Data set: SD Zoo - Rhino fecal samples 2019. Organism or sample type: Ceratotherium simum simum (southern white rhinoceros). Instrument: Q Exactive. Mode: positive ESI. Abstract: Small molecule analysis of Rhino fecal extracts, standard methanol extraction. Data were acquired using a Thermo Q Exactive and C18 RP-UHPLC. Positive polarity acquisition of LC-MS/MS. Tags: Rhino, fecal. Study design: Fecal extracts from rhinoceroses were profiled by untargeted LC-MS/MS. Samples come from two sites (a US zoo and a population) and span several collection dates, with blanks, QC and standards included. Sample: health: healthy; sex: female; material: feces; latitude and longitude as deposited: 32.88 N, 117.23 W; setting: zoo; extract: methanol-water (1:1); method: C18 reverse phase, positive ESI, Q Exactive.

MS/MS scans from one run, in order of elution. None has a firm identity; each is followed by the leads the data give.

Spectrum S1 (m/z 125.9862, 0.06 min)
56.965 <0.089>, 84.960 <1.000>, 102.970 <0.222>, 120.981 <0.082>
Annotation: Reads as calcium adduct ion (CaC3H4NO2+). Estimated probability 0.65.

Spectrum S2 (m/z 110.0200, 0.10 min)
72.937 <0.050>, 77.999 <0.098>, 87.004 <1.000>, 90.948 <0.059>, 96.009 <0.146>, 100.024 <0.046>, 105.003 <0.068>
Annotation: Reads as magnesium adduct ion (MgC2H4N3O+). Estimated probability 0.92.

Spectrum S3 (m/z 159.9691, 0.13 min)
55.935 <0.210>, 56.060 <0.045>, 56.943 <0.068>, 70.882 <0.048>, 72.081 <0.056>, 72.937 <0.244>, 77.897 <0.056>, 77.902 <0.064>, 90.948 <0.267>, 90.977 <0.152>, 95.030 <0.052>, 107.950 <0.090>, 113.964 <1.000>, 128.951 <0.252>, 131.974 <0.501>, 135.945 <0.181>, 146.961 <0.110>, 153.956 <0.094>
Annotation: Reads as inorganic or metal-containing ion. Estimated probability 0.80.

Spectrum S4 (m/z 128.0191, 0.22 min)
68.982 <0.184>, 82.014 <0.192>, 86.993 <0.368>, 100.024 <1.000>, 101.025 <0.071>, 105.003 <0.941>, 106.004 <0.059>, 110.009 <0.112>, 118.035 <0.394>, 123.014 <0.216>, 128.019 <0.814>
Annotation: Reads as magnesium adduct ion (MgC3H6NO3+). Estimated probability 0.73.

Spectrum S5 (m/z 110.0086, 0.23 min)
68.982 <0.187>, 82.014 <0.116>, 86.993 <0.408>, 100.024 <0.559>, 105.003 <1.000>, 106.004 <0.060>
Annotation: Reads as magnesium adduct ion (MgC3H4NO2+). Estimated probability 0.96.

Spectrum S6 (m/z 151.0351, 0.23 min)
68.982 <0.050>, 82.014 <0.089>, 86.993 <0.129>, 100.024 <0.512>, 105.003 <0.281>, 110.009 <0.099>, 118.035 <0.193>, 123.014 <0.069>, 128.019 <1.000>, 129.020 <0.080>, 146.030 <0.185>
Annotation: Reads as magnesium adduct ion (MgC5H7N2O2+). Estimated probability 0.79.

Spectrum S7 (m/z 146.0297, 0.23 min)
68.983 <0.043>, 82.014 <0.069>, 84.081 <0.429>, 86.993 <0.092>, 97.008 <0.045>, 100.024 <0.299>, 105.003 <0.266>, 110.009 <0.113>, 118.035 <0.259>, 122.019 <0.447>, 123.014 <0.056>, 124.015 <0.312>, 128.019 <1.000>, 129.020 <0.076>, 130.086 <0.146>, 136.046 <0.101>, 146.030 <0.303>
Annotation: Reads as magnesium adduct ion (MgC3H8NO4+). Estimated probability 0.67.

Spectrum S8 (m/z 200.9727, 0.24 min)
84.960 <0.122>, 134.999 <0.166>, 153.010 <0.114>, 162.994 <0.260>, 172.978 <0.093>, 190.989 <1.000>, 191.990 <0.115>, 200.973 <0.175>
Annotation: Reads as magnesium adduct ion (MgC8H3NO2S+). Estimated probability 0.62.

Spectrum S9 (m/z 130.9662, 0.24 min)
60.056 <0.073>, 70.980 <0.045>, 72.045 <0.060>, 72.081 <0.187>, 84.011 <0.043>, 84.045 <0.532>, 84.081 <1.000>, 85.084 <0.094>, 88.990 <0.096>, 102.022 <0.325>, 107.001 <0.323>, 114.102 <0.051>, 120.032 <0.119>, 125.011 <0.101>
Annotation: Reads as iron adduct ion (FeC2H5NO2+). This scan alone may not settle the call. Estimated probability 0.95.

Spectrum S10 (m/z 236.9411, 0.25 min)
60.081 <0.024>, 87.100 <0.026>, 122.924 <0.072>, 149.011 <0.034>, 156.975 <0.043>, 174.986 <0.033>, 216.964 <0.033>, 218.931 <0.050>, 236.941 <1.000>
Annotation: Reads as inorganic or metal-containing ion. Estimated probability 0.80.

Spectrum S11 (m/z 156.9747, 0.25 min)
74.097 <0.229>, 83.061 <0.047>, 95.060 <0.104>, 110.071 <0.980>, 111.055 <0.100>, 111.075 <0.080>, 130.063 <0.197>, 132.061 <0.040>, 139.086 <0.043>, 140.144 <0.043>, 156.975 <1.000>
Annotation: No confident match or formula.

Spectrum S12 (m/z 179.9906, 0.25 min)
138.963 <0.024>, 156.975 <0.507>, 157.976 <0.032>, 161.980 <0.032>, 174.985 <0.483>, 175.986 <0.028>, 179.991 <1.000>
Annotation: Reads as inorganic or metal-containing ion. Estimated probability 0.80.

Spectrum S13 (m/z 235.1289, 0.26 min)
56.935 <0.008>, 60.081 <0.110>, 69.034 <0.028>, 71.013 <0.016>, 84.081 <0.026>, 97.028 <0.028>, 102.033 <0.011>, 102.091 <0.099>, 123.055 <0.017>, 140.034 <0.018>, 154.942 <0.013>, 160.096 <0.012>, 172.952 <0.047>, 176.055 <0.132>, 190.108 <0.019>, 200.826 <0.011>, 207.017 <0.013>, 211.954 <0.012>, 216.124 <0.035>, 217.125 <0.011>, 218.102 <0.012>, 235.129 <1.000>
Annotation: Best ion formula, uncertain: C9H19N2O5+. This ion alone may not settle the call. Estimated probability 0.87.

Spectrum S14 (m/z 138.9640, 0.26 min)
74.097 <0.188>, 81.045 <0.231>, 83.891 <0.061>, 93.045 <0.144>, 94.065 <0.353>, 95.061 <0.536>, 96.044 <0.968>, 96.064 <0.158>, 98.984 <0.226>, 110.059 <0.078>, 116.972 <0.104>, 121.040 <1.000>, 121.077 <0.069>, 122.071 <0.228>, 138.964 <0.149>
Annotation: Unassigned.

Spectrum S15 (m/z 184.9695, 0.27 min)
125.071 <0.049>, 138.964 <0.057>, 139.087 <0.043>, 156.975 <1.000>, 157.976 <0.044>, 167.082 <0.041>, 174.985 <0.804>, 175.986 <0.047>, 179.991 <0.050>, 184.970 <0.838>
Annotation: Reads as inorganic or metal-containing ion. This scan alone may not settle the call. Estimated probability 0.78.

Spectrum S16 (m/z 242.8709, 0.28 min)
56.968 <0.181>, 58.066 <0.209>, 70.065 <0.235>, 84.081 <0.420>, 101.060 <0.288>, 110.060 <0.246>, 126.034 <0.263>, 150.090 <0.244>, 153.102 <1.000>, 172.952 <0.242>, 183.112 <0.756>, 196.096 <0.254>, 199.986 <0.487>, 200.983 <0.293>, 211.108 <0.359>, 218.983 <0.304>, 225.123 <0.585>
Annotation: Unknown.
